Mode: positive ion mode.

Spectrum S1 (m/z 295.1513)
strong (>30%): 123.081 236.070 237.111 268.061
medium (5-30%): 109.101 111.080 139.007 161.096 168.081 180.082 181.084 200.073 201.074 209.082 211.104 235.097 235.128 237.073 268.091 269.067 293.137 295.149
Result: Small ions: 109.101 C8H13+. Formula: undetermined. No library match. Retention 2.8 min.

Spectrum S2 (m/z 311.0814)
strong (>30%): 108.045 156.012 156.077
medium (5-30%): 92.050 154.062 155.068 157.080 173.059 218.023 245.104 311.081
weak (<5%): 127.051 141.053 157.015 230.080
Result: Likely Sulfadimethoxine, COc1cc(NS(=O)(=O)c2ccc(N)cc2)nc(OC)n1 (C12H14N4O4S, [M+H]+). Class: Benzene and substituted derivatives. Retention 4.4 min.
Chance of each structure for C12H14N4O4S [M+H]+: Sulfadimethoxine, COc1cc(NS(=O)(=O)c2ccc(N)cc2)nc(OC)n1 (79%); sulphamoprine, COc1cc(OC)nc(NS(=O)(=O)c2ccc(N)cc2)n1 (9%); Sulfadoxine, COc1ncnc(NS(=O)(=O)c2ccc(N)cc2)c1OC (5%); not listed (7%)
Annotated peaks: 92.050 = C6H6N+ (piece *c1ccc(N)cc1); 108.045 = C6H6NO+; 154.062 = C6H8N3O2+ (piece *Nc1cc(OC)nc(OC)n1); 156.012 = C6H6NO2S+ (piece *S(=O)(=O)c1ccc(N)cc1); 156.077 = C6H10N3O2+ (piece *Nc1cc(OC)nc(OC)n1); 218.023 = C6H8N3O4S+ (piece *S(=O)(=O)Nc1cc(OC)nc(OC)n1); 245.104 = C12H13N4O2+; 311.081 = C12H15N4O4S+ (precursor)

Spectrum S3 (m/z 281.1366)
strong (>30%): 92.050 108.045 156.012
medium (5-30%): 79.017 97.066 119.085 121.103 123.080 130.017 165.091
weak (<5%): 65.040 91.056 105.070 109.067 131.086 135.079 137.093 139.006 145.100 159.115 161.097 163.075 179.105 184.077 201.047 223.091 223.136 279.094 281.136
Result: Small ions: 97.066 C6H9O+, 92.050 C6H6N+, 79.017 C5H3O+. Formula: undetermined. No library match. Retention 3.5 min.

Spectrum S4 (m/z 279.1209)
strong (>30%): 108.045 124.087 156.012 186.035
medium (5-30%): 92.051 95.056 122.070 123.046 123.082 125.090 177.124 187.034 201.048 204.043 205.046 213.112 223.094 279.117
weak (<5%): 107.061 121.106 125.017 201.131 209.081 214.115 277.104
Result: Small ions: 108.045 C6H6NO+, 92.051 C6H6N+. Formula: undetermined. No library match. Retention 3.0 min.

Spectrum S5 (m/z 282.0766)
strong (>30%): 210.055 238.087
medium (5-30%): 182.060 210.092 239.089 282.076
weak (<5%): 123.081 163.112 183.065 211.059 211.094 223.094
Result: C16H12NO4+; most likely C16H11NO4 as [M+H]+. No structure assigned. Retention 0.5 min.
Annotated peaks: 182.060 = C12H8NO+; 210.055 = C13H8NO2+; 210.092 = C14H12NO+; 238.087 = C15H12NO2+; 282.076 = C16H12NO4+ (precursor)

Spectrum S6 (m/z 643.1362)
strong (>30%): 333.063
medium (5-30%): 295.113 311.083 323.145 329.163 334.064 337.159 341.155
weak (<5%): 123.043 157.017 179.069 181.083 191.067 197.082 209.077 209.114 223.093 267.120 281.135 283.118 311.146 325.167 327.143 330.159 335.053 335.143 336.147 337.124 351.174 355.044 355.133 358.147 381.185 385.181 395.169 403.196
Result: The ion is C24H28N8NaO8S2+. A better scan would help confirm this. Retention 4.4 min.

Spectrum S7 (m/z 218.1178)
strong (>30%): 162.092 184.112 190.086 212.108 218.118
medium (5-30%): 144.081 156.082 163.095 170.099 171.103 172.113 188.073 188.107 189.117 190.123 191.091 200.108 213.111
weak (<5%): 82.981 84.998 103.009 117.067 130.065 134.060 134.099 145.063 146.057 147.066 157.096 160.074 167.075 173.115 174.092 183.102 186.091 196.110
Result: [M+H]+ of C13H15NO2; best candidate, uncertain: O=Cc1cc2c3c(c1O)CCCN3CCC2. Retention 6.1 min.
Chance of each structure for C13H15NO2 [M+H]+: O=Cc1cc2c3c(c1O)CCCN3CCC2 (55%); O=CC1(O)CCN2CCCc3cccc1c32 (5%); O=CC1CCN2CCCc3c(O)ccc1c32 (4%); not listed (36%)
Annotated peaks: 134.060 = C8H8NO+; 144.081 = C10H10N+; 160.074 = C10H10NO+; 162.092 = C10H12NO+; 172.113 = C12H14N+; 174.092 = C11H12NO+; 186.091 = C12H12NO+; 188.107 = C12H14NO+; 190.086 = C11H12NO2+; 190.123 = C12H16NO+; 200.108 = C13H14NO+; 218.118 = C13H16NO2+ (precursor)

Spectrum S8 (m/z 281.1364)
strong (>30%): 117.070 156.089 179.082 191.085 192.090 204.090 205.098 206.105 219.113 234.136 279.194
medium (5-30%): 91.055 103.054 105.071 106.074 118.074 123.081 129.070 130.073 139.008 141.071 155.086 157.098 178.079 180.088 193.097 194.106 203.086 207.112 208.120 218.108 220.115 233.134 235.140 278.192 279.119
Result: Losses from the precursor: CH4S to 233.134, C2H5NO2 to 206.105. Small ions: 155.086 C12H11+, 141.071 C11H9+, 129.070 C10H9+, 117.070 C9H9+, 105.071 C8H9+, 103.054 C8H7+, 91.055 C7H7+. Commonly read as 91.055 (benzyl or tropylium), though other structures fit. Formula: undetermined. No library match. Retention 5.1 min.

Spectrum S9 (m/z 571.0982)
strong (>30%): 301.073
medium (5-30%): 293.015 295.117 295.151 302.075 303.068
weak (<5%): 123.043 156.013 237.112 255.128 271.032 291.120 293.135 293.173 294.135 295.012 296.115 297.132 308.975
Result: Tentative formulas, best first: C25H25NaO12P+ (100% of fragment height). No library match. Retention 3.1 min.

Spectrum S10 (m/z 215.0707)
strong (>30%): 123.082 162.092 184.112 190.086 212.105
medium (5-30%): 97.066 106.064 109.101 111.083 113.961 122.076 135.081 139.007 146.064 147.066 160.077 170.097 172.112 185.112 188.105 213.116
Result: Likely calcium adduct ion: CaC8H14N3Na+. Retention 6.1 min.

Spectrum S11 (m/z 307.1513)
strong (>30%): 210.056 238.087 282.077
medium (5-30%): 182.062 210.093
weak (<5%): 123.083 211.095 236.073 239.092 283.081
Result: Best ion formula, uncertain: C15H24NaO5+. Another ion of the same compound would help confirm this. Much of the strong signal is not assigned to this ion. Retention 3.4 min.

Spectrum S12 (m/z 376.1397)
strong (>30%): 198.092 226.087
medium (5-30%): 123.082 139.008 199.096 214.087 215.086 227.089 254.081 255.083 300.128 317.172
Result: C19H22NO7+; most likely C19H21NO7 as [M+H]+. No structure assigned. Retention 3.5 min.
Annotated peaks: 198.092 = C13H12NO+; 214.087 = C13H12NO2+; 215.086 = C17H11+; 226.087 = C14H12NO2+; 254.081 = C15H12NO3+

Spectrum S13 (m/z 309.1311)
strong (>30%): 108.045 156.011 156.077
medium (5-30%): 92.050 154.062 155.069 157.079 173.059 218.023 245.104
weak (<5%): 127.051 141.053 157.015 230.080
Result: Small ions: 108.045 C6H6NO+, 92.050 C6H6N+. Formula: undetermined. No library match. Retention 4.3 min.

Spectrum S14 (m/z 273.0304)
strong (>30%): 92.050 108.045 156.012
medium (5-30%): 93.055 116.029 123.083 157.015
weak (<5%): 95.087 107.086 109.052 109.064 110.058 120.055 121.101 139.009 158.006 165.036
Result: Small ions: 92.050 C6H6N+. Tentative formulas, best first: C11H10N2NaO3S+ (85% of fragment height). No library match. Retention 3.2 min.

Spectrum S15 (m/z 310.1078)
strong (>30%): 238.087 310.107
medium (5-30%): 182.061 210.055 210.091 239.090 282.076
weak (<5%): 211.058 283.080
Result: Best ion formula, uncertain: C18H16NO4+. Retention 3.3 min.
Annotated peaks: 182.061 = C12H8NO+; 210.055 = C13H8NO2+; 210.091 = C14H12NO+; 238.087 = C15H12NO2+; 282.076 = C16H12NO4+; 310.107 = C18H16NO4+ (precursor)

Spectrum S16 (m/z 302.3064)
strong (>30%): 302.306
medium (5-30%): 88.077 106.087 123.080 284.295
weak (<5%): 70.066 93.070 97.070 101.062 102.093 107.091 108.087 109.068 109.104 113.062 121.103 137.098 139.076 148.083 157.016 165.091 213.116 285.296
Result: C18H40NO2+; most likely C18H39NO2 as [M+H]+. No structure assigned. Retention 6.5 min.

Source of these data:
Acquired on: maXis
Preparation in this study: Ethanol extraction of food, fecal and plasma samples; C18 reversed-phase UHPLC, positive polarity, Bruker maXis Impact qTOF LC-MS/MS.
Study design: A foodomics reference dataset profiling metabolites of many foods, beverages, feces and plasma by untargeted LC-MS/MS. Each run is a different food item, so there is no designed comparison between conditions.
This injection: run type: standard; extract: ethanol; material: standard mix; method: C18 RP-UHPLC, positive polarity, Bruker maXis Impact
Data set: CIAO C18-LC-MS/MS Positive Polarity
Repository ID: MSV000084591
